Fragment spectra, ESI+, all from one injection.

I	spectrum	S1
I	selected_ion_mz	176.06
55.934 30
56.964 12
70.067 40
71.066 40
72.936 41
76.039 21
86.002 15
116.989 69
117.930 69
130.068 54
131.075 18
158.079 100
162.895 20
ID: Likely inorganic or metal-containing ion. This scan alone may not settle the call. Confidence 0.78. Retention 156 s.

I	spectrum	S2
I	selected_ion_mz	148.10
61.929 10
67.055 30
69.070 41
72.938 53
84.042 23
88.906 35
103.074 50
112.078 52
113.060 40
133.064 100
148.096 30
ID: Likely inorganic or metal-containing ion. This scan alone may not settle the call. Confidence 0.78. Retention 154 s.

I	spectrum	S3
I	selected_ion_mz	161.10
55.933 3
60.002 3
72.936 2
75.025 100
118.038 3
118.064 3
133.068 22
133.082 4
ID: Likely inorganic or metal-containing ion. This scan alone may not settle the call. Confidence 0.78. Retention 154 s.

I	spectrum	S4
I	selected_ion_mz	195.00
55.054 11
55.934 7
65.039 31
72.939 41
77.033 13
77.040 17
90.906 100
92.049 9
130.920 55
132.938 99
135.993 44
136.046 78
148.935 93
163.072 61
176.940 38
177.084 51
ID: Likely inorganic or metal-containing ion. This scan alone may not settle the call. Confidence 0.78. Retention 155 s.

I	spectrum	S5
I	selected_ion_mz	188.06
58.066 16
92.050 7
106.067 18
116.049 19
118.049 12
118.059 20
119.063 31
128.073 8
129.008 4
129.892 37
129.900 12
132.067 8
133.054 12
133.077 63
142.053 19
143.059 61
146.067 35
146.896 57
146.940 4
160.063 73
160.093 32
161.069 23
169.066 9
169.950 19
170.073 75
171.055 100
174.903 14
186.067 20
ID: Likely inorganic or metal-containing ion. This scan alone may not settle the call. Confidence 0.78. Retention 156 s.

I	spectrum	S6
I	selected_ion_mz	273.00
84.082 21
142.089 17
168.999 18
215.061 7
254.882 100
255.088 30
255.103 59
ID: Likely inorganic or metal-containing ion. This scan alone may not settle the call. Confidence 0.78. Retention 155 s.

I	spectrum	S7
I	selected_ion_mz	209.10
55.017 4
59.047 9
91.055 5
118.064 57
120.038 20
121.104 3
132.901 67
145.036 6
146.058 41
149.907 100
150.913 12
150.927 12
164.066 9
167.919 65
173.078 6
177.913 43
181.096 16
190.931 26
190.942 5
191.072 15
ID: Likely inorganic or metal-containing ion. Confidence 0.80. The spectrum may be mixed. Retention 155 s.

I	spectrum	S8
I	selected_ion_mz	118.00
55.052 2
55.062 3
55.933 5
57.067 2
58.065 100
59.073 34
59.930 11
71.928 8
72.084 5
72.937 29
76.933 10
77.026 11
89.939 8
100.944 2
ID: Likely inorganic or metal-containing ion. This scan alone may not settle the call. Confidence 0.78. Retention 154 s.

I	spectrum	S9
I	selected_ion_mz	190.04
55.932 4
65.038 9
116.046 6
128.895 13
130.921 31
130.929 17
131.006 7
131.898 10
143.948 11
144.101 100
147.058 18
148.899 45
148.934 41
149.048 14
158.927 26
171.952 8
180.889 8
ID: Likely inorganic or metal-containing ion. This scan alone may not settle the call. Confidence 0.78. Retention 156 s.

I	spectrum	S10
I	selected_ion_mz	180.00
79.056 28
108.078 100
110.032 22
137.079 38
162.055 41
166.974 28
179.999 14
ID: Likely inorganic or metal-containing ion. This scan alone may not settle the call. Confidence 0.78. Retention 155 s.

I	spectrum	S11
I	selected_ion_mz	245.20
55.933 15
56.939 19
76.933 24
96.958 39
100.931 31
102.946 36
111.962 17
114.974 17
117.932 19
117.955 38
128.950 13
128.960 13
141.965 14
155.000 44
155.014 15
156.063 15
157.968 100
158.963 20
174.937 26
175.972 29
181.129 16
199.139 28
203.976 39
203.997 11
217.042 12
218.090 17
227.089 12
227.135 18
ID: Likely inorganic or metal-containing ion. This scan alone may not settle the call. Confidence 0.78. Retention 155 s.

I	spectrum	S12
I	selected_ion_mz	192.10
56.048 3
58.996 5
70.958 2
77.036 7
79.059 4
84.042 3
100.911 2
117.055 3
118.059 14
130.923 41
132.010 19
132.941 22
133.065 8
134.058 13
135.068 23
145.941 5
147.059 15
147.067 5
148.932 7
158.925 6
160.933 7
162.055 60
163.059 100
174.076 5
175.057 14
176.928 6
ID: Likely inorganic or metal-containing ion. This scan alone may not settle the call. Confidence 0.78. Retention 154 s.

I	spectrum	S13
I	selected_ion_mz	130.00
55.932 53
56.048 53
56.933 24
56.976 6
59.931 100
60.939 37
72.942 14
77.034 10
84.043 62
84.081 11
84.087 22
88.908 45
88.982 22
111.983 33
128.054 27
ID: Likely inorganic or metal-containing ion. Confidence 0.80. Retention 155 s.

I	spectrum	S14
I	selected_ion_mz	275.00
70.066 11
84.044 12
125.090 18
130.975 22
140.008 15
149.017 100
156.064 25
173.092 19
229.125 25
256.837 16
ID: Likely inorganic or metal-containing ion. This scan alone may not settle the call. Confidence 0.78. Retention 155 s.

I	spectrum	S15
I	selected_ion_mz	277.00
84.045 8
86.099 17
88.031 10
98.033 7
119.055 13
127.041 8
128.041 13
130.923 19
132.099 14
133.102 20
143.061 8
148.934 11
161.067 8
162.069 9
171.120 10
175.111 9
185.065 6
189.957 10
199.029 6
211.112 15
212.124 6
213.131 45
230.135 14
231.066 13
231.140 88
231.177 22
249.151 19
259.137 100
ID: Likely inorganic or metal-containing ion. This scan alone may not settle the call. Confidence 0.78. Retention 155 s.

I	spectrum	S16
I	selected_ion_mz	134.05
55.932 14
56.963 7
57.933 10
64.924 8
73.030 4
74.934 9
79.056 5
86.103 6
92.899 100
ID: Likely inorganic or metal-containing ion. Confidence 0.80. Retention 154 s.

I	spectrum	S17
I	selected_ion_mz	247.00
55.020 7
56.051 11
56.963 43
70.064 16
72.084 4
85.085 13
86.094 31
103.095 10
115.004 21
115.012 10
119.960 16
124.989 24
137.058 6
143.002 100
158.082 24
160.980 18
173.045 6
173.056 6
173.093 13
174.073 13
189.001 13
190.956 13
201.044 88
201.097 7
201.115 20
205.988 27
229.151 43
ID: Likely inorganic or metal-containing ion. This scan alone may not settle the call. Confidence 0.78. Retention 155 s.

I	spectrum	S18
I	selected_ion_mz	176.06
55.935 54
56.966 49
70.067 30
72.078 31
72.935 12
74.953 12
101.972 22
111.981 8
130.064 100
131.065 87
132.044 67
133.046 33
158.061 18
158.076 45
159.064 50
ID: Likely inorganic or metal-containing ion. This scan alone may not settle the call. Confidence 0.78. Retention 153 s.

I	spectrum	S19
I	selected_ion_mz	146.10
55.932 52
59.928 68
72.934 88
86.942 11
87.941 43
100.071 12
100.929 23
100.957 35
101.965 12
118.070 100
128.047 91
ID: Likely inorganic or metal-containing ion. This scan alone may not settle the call. Confidence 0.78. Retention 154 s.

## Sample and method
Source: Mus musculus
Acquired on: ABI Sciex 5600 TripleTOF
Preparation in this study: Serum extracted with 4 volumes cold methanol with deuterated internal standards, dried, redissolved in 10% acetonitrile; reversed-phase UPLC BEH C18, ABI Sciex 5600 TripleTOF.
Treatment: none (chow diet)
Genotype: wild type
Material: serum
Data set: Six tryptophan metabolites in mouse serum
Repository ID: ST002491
